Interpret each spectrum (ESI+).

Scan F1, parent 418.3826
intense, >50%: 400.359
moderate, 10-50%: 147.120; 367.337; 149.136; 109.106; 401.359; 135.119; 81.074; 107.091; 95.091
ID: Best ion formula, uncertain: C26H48N3O+. Eluted at 8.3 min.

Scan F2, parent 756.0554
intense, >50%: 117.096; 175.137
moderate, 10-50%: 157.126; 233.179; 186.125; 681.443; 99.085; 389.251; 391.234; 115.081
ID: Not annotated. Eluted at 8.7 min.

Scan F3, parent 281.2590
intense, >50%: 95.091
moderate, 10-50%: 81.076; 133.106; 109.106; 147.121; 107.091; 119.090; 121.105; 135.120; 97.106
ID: Unassigned. Eluted at 6.8 min.

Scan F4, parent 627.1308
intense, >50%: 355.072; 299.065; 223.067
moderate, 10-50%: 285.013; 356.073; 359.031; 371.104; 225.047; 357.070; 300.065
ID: Reads as siloxane background ion. Eluted at 9.1 min.

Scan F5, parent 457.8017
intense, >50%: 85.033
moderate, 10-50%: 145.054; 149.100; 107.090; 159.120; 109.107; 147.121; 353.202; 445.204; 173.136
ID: Unassigned. Eluted at 5.3 min.

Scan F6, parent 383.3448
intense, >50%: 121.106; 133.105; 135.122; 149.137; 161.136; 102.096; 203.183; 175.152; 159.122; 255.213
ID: Best ion formula, uncertain: C26H43N2+. This spectrum alone may not be enough to confirm it. Some main peaks are unassigned, so the spectrum may be mixed. Eluted at 5.9 min.

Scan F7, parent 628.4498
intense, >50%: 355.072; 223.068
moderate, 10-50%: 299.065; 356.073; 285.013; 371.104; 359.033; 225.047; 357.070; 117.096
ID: Reads as siloxane background ion. Eluted at 9.1 min.

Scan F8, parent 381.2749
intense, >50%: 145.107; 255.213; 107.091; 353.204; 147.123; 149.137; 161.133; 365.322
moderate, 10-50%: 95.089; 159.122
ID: Best ion formula, uncertain: C24H38NaO2+. Another ion of the same compound would help confirm this. Eluted at 7.1 min.

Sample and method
Source: Mus musculus
Instrument: impact
Extract: 50% methanol
Method: LC-MS C18 positive ESI, maXis Impact
Latitude and longitude as deposited: 32.84 N, 117.26 W
Health: Chagas disease (infected)
Treatment: Trypanosoma cruzi infection (CL+Luc)
Time: day 35 post-infection
Infection phase: post
Material: feces
Tags: Chagas, fecal, Trypanosoma cruzi
